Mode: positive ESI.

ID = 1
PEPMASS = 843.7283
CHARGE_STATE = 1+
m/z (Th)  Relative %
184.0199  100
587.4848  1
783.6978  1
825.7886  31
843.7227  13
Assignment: Best ion formula, uncertain: C49H100N2O6P+. A better scan would help confirm this. Observed at 25.0 min.

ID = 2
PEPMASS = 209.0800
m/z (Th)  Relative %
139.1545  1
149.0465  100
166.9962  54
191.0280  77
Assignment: Composition C11H13O4+; not identified further. A better scan would help confirm this. Much of the strong signal is not assigned to this ion. Observed at 25.1 min.

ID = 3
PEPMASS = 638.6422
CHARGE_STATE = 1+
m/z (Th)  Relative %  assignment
95.0852  2
109.1009  1
252.2685  2
254.2840  1
266.2841  16  C18H36N+
270.2788  5  C17H36NO+
284.2945  30  C18H38NO+
288.2894  1
298.3099  2
302.3050  7  C18H40NO2+
354.3730  15  C23H48NO+
368.3886  2
602.6234  7  C41H80NO+ loss of 2 H2O
620.6331  100  C41H82NO2+ loss of H2O
Assignment: Probably Cer 41:0;O2, C41H83NO3, as [M+H]+. Confidence 0.82. Observed at 25.1 min.

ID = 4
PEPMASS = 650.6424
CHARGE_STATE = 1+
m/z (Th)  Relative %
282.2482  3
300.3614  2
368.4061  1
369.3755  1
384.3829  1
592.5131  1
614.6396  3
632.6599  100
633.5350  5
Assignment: Best ion formula, uncertain: C42H84NO3+. Much of the strong signal is not assigned to this ion. Observed at 25.2 min.

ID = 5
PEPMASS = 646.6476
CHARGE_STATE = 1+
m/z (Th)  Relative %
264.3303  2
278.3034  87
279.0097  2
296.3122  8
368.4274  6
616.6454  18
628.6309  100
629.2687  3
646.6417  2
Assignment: Likely inorganic or metal-containing ion. Confidence 0.80. Observed at 25.4 min.

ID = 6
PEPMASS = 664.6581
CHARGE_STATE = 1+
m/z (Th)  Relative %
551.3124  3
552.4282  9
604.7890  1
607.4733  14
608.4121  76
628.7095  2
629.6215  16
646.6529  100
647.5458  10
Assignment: Composition C43H86NO3+; not identified further. Observed at 25.5 min.

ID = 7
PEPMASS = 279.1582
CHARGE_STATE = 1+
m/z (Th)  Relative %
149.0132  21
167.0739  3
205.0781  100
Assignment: Composition C16H23O4+; not identified further. A better scan would help confirm this. Much of the strong signal is not assigned to this ion. Observed at 25.5 min.

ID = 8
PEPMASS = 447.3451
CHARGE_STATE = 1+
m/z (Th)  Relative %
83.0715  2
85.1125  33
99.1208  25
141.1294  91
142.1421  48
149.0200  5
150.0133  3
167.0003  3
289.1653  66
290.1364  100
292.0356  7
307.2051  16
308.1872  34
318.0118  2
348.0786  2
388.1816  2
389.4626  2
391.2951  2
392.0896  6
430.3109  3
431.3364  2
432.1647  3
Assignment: Best ion formula, uncertain: C28H47O4+. Much of the strong signal is not assigned to this ion. Observed at 25.6 min.

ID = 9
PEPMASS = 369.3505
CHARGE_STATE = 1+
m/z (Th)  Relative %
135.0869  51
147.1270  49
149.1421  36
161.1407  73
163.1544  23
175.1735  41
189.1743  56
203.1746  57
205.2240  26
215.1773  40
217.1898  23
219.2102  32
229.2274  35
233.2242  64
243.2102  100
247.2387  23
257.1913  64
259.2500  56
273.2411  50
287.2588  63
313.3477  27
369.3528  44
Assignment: Best ion formula, uncertain: C27H45+. Much of the strong signal is not assigned to this ion. Observed at 25.7 min.

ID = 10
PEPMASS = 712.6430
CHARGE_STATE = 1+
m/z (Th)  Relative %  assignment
411.3926  5
439.4130  81  C28H55O3+
440.1982  1
467.4468  100  C30H59O3+
468.2021  2
495.4597  73
496.1005  2
523.4819  60
524.2276  1
551.5187  2
693.7803  4
694.7337  8
Assignment: C43H86NO6+; most likely C43H82O6 as [M+NH4]+. No structure assigned. Confidence 0.78. Observed at 25.9 min.

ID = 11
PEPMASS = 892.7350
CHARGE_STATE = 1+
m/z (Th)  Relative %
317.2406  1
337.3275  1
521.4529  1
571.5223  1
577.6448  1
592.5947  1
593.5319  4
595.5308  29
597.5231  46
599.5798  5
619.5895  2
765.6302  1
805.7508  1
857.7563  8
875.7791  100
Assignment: Best ion formula, uncertain: C57H98NO6+. Much of the strong signal is not assigned to this ion. Observed at 25.9 min.

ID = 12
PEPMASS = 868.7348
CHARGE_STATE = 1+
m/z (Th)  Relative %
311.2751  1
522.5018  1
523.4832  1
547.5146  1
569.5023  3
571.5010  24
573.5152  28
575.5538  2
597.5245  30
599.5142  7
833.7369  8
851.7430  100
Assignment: Best ion formula, uncertain: C55H98NO6+. Observed at 26.3 min.

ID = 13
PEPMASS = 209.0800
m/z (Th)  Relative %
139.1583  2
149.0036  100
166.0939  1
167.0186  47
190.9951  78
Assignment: Best ion formula, uncertain: C11H13O4+. A better scan would help confirm this. Much of the strong signal is not assigned to this ion. Observed at 26.4 min.

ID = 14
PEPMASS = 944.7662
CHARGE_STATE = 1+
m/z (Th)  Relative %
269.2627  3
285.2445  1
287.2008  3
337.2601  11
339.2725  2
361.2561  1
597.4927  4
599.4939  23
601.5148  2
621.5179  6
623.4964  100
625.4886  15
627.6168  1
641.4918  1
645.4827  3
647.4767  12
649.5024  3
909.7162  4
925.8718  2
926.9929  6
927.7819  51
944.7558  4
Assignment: Composition C61H102NO6+; not identified further. Observed at 26.5 min.

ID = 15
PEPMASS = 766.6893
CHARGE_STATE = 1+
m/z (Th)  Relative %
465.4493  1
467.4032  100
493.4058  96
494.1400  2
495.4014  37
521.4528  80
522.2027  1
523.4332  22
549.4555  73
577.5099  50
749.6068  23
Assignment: Best ion formula, uncertain: C47H92NO6+. A better scan would help confirm this. Much of the strong signal is not assigned to this ion. Observed at 26.5 min.

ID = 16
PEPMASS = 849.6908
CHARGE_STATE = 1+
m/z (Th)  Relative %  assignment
95.0851  2  C7H11+
109.1008  1  C8H13+
263.2367  1  C18H31O+
545.4559  3  C35H61O4+
547.4713  14  C35H63O4+
548.4749  4
549.4863  2
567.4373  3  C35H60NaO4+
569.4537  15
570.4565  4
571.4697  3
573.4868  7  C37H65O4+
574.4899  2
595.4693  8
596.4727  2
599.5023  6  C39H67O4+
600.5060  2
601.5177  1
621.4850  8  C39H66NaO4+
622.4880  2
623.5012  1
849.6920  100  C53H94NaO6+ (precursor)
Assignment: Best ion formula, uncertain: C53H94NaO6+. Observed at 26.7 min.

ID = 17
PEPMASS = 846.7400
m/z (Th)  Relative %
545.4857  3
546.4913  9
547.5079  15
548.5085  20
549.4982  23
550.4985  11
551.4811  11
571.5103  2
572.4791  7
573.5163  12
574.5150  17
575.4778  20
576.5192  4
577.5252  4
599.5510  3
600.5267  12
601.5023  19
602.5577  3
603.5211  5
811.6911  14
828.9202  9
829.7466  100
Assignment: Best ion formula, uncertain: C53H98NO6+. The selected precursor is its M+2 isotope peak. Observed at 26.7 min.

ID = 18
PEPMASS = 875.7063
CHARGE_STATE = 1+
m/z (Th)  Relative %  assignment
95.0852  2  C7H11+
109.1010  1  C8H13+
121.1010  1  C9H13+
123.1168  1  C9H15+
135.1169  1  C10H15+
237.2213  1  C16H29O+
263.2369  2  C18H31O+
303.2289  1  C18H32NaO2+
571.4724  3  C37H63O4+
573.4874  15  C37H65O4+
574.4907  4
575.5029  3  C37H67O4+
593.4550  4
594.4573  1
595.4698  17
596.4729  5
597.4851  4
599.5029  9  C39H67O4+
600.5068  3
621.4854  13
622.4889  4
875.7097  100  C55H96NaO6+ (precursor)
Assignment: Best ion formula, uncertain: C55H96NaO6+. Observed at 26.7 min.

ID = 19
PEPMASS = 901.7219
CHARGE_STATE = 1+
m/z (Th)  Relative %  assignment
95.0852  3  C7H11+
109.1010  2  C8H13+
121.1010  1
123.1167  2
133.1012  1
135.1167  1
137.1324  1
161.1325  1
175.1478  1
245.2263  1
263.2368  4  C18H31O+
303.2292  3  C18H32NaO2+
597.4876  2
599.5029  30  C39H67O4+
600.5068  10
601.5162  2
619.4703  2
620.4669  1
621.4852  40
622.4883  13
623.4981  3  C39H68NaO4+
901.7236  100  C57H98NaO6+ (precursor)
Assignment: Best ion formula, uncertain: C57H98NaO6+. Observed at 26.8 min.

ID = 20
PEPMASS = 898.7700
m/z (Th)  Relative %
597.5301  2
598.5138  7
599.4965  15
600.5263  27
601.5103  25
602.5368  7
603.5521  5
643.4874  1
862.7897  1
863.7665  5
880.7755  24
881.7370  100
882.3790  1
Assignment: Best ion formula, uncertain: C57H102NO6+. The selected precursor is its M+2 isotope peak. Observed at 26.8 min.

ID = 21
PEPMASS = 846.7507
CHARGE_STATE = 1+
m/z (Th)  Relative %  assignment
524.5450  1
547.5693  83
548.4238  2
549.4849  3
573.7051  2
575.5410  100  C38H71O3+
576.3327  2
577.4967  2
601.5702  3
603.5515  10
811.7394  2
829.7609  28
Assignment: Best ion formula, uncertain: C53H100NO6+. Confidence 0.70. Observed at 27.1 min.

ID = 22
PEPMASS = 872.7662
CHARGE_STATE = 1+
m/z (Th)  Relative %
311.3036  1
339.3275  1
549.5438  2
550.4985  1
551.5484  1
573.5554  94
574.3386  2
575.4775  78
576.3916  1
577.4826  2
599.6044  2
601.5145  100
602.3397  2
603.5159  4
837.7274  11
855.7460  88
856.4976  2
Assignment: Best ion formula, uncertain: C55H102NO6+. Observed at 27.1 min.

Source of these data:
Sample origin: Homo sapiens
Mass spectrometer: LTQ Velos ETD
Preparation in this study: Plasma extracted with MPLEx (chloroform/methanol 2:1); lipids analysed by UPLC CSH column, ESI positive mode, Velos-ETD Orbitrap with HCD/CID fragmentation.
Material: blood plasma
Clinical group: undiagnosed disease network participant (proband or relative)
Method: LC-MS/MS lipidomics, positive mode
Project: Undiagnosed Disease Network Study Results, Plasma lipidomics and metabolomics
